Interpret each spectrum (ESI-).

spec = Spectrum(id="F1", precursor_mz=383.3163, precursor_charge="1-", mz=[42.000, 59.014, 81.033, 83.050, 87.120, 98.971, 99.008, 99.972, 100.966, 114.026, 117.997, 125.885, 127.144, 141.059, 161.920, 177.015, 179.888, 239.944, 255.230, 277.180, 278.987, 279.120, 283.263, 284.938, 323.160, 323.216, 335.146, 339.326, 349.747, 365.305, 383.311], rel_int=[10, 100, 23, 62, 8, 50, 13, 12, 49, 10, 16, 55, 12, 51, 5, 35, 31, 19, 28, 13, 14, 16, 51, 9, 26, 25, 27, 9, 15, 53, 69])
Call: Ion formula probably C23H43O4-. Much of the strong signal is not assigned to this ion. Elutes at 232 s. CE 20.

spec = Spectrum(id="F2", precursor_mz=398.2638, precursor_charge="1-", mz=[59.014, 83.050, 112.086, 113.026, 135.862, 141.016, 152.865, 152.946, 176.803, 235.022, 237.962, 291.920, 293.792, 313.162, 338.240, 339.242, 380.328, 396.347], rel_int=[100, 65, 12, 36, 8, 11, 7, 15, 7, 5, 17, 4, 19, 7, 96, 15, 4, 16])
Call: Neutral losses: C2H4O2 to 338.240. Fragments with one fitting formula: 113.026 C5H5O3-, 59.014 C2H3O2-. Possible markers: 113.026 (hexuronic acid or hexose fragment). Formula candidates: C20H36N3O5- (score 0.09, explains 55%). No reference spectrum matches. Elutes at 702 s. CE 20.

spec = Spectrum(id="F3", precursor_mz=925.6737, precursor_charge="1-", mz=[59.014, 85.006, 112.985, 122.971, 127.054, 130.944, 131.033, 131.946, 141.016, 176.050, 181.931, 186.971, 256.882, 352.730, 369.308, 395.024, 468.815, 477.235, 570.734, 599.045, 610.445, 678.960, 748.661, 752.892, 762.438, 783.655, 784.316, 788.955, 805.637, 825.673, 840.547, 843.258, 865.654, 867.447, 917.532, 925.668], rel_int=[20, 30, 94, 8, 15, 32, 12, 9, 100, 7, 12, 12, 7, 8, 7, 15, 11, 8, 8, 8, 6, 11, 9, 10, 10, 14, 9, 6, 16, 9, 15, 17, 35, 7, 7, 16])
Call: Neutral losses: C2H4O2 to 865.654. Fragments with one fitting formula: 59.014 C2H3O2-. Formula: undetermined. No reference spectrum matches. The spectrum may be mixed. Elutes at 705 s. CE 20.

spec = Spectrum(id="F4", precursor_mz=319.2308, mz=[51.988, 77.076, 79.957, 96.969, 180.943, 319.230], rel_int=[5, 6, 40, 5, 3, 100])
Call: Ion formula probably C17H35O3S-. Elutes at 710 s. CE 20.
Possible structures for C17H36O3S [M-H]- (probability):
- heptadecane-1-sulfonic acid, CCCCCCCCCCCCCCCCCS(=O)(=O)O: 44%
- none of these: 56%

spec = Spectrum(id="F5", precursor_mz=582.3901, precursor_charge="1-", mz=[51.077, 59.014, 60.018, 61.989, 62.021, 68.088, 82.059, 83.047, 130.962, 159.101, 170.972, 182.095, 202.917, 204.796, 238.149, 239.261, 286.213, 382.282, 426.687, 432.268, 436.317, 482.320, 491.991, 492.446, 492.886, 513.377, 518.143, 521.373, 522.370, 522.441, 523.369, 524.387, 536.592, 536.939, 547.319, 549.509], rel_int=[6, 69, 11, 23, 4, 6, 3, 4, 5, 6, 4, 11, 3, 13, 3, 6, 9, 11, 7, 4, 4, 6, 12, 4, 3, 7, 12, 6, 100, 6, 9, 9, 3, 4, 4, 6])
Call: Neutral losses: C2H4O2 to 522.370. Fragments with one fitting formula: 59.014 C2H3O2-. Formula: undetermined. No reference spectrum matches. Elutes at 710 s. CE 20.

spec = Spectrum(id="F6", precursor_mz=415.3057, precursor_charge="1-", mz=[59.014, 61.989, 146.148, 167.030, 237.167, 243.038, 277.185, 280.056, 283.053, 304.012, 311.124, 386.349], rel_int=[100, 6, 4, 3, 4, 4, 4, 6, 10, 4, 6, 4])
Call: Ion formula probably C23H43O6-. Elutes at 714 s. CE 20.
Peak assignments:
- 59.014: C2H3O2-

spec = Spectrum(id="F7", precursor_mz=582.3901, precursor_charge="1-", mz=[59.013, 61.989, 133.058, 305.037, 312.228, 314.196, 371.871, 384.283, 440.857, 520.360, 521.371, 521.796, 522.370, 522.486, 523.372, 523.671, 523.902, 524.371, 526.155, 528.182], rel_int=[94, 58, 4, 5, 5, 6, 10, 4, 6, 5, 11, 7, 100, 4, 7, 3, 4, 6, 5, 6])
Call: Neutral losses: C2H4O2 to 522.370. Fragments with one fitting formula: 59.013 C2H3O2-. Formula: undetermined. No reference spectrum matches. Elutes at 717 s. CE 20.

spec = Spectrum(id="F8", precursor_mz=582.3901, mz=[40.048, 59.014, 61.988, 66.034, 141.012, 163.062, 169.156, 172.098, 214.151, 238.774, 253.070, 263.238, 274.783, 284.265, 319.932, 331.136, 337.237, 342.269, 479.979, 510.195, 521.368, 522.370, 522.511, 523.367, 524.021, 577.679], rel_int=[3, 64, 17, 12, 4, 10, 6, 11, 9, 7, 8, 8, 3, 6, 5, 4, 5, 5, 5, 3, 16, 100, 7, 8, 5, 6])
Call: Neutral losses: C2H4O2 to 522.370. Fragments with one fitting formula: 59.014 C2H3O2-. Formula: undetermined. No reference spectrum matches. Elutes at 726 s. CE 20.

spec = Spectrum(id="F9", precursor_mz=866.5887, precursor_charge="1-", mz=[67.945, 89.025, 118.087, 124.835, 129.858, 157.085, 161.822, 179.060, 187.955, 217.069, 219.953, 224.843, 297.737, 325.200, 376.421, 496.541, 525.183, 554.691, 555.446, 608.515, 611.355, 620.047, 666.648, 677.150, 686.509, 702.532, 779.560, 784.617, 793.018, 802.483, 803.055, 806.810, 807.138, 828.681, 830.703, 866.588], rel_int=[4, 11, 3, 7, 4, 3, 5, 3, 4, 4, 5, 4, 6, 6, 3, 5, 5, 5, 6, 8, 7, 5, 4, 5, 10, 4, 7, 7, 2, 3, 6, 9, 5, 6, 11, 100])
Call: Ion formula probably C46H86NNaO10P-. Another ion of the same compound would help confirm this. Elutes at 731 s. CE 20.

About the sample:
Study organism: Mesocricetus auratus
MS platform: Agilent 6545 QTOF
Preparation in this study: Right brain hemisphere snap-frozen, lipids extracted at CEMBIO; reversed-phase UHPLC (Poroshell 120 EC-C18) with Agilent 6545 QTOF-MS, positive and negative ESI, iterative MS/MS.
Sample: chromatography: Reversed phase; Agilent InfinityLab Poroshell 120 EC-C18 (100 x 3mm,2.7um); material: Brain
Title: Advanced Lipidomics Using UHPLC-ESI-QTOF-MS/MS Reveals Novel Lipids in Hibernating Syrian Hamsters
